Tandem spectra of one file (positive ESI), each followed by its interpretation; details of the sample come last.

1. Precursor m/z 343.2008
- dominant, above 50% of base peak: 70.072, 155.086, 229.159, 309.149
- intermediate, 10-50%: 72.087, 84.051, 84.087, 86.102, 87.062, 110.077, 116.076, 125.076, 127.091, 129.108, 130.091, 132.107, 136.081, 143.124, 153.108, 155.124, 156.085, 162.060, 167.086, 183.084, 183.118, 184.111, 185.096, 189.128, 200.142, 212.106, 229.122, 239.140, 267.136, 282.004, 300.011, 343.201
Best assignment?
Tentative composition C15H27N4O5+. This scan alone may not settle the call. Much of the strong signal is not assigned to this ion. Eluted at 159 s.

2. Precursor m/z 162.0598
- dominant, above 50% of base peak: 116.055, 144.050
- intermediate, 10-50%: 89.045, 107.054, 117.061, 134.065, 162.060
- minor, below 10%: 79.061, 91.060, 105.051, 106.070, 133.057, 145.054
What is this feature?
Ion C6H12NO2S+, likely [M+H]+ of C6H11NO2S; structure open. This scan alone may not settle the call. Estimated probability 0.71. Eluted at 159 s.
Fragment ions: 162.060 C6H12NO2S+ (precursor); 144.050 C6H10NOS+; 134.065 C5H12NOS+; 116.055 C5H10NS+; 107.054 C4H11OS+; 106.070 C4H12NS+

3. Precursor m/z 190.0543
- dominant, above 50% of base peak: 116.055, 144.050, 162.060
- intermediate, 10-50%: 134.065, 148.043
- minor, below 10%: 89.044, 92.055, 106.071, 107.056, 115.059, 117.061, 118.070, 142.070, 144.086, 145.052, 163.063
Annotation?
Reads as metal adduct ion. Estimated probability 0.68. Eluted at 160 s.

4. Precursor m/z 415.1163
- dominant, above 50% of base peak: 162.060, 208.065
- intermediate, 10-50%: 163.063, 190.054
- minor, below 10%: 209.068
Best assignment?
Composition C20H19N2O8+; not identified further. Eluted at 160 s.

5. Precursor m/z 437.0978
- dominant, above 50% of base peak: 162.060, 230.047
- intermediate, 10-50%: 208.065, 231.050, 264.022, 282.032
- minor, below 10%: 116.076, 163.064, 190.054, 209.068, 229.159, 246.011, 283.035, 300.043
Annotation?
Tentative composition C20H18N2NaO8+. Estimated probability 0.87. Eluted at 160 s.
Fragment ions: 230.047 C12H8NO4+

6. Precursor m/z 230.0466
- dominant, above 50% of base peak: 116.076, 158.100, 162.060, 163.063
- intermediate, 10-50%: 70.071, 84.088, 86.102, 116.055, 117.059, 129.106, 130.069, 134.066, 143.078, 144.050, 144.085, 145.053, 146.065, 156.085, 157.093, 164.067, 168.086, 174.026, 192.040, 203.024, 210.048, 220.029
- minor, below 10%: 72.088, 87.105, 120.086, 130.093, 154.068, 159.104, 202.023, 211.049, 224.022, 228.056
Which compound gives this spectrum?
Tentative composition C7H13NNaO4S+. Another ion of the same compound would help confirm this. Much of the strong signal is not assigned to this ion. Eluted at 163 s.

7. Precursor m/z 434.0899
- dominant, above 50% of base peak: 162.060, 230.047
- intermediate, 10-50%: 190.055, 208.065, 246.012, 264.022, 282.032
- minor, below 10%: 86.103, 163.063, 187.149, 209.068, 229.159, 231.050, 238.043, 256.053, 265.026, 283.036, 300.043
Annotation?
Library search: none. Formula candidates: C15H20N3O10S+ (score 0.14, explains 97%). Eluted at 163 s.

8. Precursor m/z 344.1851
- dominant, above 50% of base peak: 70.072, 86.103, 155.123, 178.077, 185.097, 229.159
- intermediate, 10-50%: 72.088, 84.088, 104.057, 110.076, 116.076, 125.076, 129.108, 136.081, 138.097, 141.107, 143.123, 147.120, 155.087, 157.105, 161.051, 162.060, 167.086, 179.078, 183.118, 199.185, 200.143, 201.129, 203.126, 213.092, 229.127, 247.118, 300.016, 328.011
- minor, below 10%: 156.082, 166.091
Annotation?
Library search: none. No formula scored well. Neutral losses: C8H13NO5 to 141.107. Fragments with one fitting formula: 156.082 C11H10N+, 155.087 C12H11+. Eluted at 165 s.

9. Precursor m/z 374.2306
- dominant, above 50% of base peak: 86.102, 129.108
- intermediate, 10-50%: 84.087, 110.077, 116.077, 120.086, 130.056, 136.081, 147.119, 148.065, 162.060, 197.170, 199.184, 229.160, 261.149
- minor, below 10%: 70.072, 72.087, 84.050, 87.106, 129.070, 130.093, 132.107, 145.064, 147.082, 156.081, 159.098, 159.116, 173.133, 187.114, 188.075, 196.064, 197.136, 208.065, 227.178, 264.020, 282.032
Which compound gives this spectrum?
Tentative composition C17H32N3O6+. This scan alone may not settle the call. Much of the strong signal is not assigned to this ion. Eluted at 166 s.

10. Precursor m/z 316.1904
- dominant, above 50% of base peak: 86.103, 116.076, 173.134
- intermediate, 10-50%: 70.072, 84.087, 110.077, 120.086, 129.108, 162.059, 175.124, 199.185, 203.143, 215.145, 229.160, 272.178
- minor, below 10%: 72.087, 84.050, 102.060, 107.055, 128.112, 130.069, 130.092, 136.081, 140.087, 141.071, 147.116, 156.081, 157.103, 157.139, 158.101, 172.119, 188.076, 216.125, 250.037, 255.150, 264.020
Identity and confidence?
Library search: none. No formula scored well. Fragments with one fitting formula: 173.134 C13H17+, 157.103 C12H13+. Eluted at 167 s.

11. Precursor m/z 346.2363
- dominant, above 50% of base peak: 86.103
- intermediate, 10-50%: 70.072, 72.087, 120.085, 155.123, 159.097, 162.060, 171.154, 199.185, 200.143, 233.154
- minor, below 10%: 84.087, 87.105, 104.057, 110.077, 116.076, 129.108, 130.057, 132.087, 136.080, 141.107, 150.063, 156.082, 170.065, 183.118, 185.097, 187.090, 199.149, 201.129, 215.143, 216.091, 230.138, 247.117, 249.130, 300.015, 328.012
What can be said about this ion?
Tentative composition C16H32N3O5+. This scan alone may not settle the call. Much of the strong signal is not assigned to this ion. Eluted at 168 s.

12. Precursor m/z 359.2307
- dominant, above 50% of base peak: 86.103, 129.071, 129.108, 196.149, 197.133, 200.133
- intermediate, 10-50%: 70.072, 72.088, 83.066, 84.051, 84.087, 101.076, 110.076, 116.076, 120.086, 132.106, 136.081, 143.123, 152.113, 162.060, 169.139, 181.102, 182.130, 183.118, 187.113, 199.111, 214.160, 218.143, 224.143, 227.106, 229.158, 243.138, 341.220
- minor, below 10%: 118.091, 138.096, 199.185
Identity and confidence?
Tentative composition C16H31N4O5+. This scan alone may not settle the call. Much of the strong signal is not assigned to this ion. Eluted at 168 s.

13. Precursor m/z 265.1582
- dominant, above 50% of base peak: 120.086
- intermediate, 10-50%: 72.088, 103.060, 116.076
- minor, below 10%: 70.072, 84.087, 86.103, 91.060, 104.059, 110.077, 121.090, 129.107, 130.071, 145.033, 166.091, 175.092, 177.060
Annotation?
Ion C14H21N2O3+, likely [M+H]+ of C14H20N2O3; structure open. Much of the strong signal is not assigned to this ion. Eluted at 169 s.

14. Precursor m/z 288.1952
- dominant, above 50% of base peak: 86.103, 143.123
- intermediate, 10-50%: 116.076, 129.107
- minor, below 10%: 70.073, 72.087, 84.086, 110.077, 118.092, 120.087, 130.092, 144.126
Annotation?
Tentative composition C13H26N3O4+. This scan alone may not settle the call. Much of the strong signal is not assigned to this ion. Eluted at 169 s.

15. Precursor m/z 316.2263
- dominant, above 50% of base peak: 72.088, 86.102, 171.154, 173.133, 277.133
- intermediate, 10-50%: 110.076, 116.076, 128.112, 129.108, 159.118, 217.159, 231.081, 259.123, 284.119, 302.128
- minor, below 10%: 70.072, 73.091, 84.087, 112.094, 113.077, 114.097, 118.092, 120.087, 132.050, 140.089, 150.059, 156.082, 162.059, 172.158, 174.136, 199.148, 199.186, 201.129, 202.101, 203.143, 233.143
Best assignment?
Tentative composition C15H30N3O4+. This scan alone may not settle the call. Much of the strong signal is not assigned to this ion. Eluted at 170 s.

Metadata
Sample origin: Mus musculus
Acquired on: impact
This injection: treatment: Trypanosoma cruzi infection (CL+Luc); extract: 50% methanol; infection phase: post; health: Chagas disease (infected); material: feces; time: day 17 post-infection; latitude and longitude as deposited: 32.84 N, 117.26 W; method: LC-MS C18 positive ESI, maXis Impact
Tags: Chagas, fecal, Trypanosoma cruzi
